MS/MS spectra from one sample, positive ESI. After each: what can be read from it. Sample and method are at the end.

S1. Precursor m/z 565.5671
{"mz_array": [310.3114, 282.2799, 299.3066, 327.3379, 309.3273, 281.2961], "intensity_array": [100, 98, 34, 33, 23, 22], "label": ["C20H40NO+", "C18H36NO+", "C18H39N2O+", "C20H43N2O+", "C20H41N2+", "C18H37N2+"]}
Best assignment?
Likely N-[2-(hexadecanoylamino)ethyl]octadecanamide, CCCCCCCCCCCCCCCCCC(=O)NCCNC(=O)CCCCCCCCCCCCCCC or a close isomer (C36H72N2O2, [M+H]+). Class: Fatty Acyls. RT = 1368 s.
Possible structures for C36H72N2O2 [M+H]+ (probability): N-[2-(hexadecanoylamino)ethyl]octadecanamide, CCCCCCCCCCCCCCCCCC(=O)NCCNC(=O)CCCCCCCCCCCCCCC (73%); none of these (27%)

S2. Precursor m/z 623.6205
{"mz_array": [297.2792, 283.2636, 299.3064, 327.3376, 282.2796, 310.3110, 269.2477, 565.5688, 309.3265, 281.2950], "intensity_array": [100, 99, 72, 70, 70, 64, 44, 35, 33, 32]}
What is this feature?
Likely inorganic or metal-containing ion. A better scan would help confirm this. RT = 1369 s

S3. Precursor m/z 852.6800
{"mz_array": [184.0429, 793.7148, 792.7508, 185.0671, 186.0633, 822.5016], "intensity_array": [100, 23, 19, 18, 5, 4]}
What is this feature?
Tentative composition C50H93NO7P+. The selected precursor is its M+2 isotope peak. RT = 1374 s

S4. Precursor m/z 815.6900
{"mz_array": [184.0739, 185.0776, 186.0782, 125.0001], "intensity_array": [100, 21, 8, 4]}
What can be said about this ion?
A weak lead: SM 42:2;O2, C47H93N2O6P, [M+H]+. The selected precursor is its M+2 isotope peak. RT = 1376 s

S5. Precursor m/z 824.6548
{"mz_array": [184.0603, 764.6892, 765.6723], "intensity_array": [100, 16, 11], "label": ["C8H10NO4+", "", ""]}
Best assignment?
A weak lead: PC O-40:4, C48H90NO7P, [M+H]+. A better scan would help confirm this. RT = 1379 s

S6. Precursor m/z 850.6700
{"mz_array": [184.0154, 790.6356, 791.6304], "intensity_array": [100, 15, 9], "label": ["C7H7NO3P+", "", "C48H88O6P+"]}
Which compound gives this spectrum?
Likely formula C50H92NO7P ([M+H]+, ion C50H93NO7P+). A better scan would help confirm this. RT = 1379 s

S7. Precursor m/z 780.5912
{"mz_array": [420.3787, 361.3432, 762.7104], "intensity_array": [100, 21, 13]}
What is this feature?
Tentative composition C45H83NO7P+. A better scan would help confirm this. RT = 1381 s

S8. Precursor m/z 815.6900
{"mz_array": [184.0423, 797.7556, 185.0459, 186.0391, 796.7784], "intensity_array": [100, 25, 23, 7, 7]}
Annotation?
Tentative composition C47H94N2O6P+. The selected precursor is its M+2 isotope peak. RT = 1386 s

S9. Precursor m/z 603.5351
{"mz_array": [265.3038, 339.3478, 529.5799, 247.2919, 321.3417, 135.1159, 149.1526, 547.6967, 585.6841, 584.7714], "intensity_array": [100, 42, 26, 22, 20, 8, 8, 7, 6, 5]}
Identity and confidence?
Tentative composition C39H71O4+. RT = 1402 s

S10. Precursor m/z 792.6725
{"mz_array": [264.2693, 252.2698, 282.2802, 265.2728, 614.6259], "intensity_array": [100, 14, 13, 11, 4], "label": ["C18H34N+", "C17H34N+", "C18H36NO+", "", "C42H80NO+"]}
Annotation?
Likely the lipid HexCer 42:2;O2 (C48H91NO8, [M+H-H2O]+). RT = 1406 s

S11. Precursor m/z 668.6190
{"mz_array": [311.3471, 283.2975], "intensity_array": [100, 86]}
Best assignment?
Tentative composition C41H82NO5+. A better scan would help confirm this. RT = 1407 s

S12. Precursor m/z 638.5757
{"mz_array": [311.2954, 283.2642], "intensity_array": [100, 98], "label": ["C20H39O2+", "C18H35O2+"]}
Annotation?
Tentative composition C39H76NO5+. RT = 1409 s

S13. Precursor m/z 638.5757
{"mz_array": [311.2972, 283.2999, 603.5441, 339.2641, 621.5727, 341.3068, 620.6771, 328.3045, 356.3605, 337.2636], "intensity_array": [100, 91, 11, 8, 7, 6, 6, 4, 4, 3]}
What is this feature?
Tentative composition C39H76NO5+. A better scan would help confirm this. RT = 1410 s

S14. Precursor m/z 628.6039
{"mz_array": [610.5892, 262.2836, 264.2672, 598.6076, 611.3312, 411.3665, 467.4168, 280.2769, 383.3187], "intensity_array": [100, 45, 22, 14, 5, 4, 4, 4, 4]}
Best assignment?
Ion formula C42H78NO2+; adduct and structure open. A better scan would help confirm this. RT = 1417 s

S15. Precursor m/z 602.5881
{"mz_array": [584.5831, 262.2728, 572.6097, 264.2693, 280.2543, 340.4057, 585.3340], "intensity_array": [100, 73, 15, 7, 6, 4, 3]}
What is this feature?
Ion formula C40H76NO2+; adduct and structure open. A better scan would help confirm this. RT = 1421 s

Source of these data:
Sample origin: Homo sapiens
Acquired on: LTQ Velos ETD
Method: LC-MS/MS lipidomics, positive mode
Material: blood plasma
Study: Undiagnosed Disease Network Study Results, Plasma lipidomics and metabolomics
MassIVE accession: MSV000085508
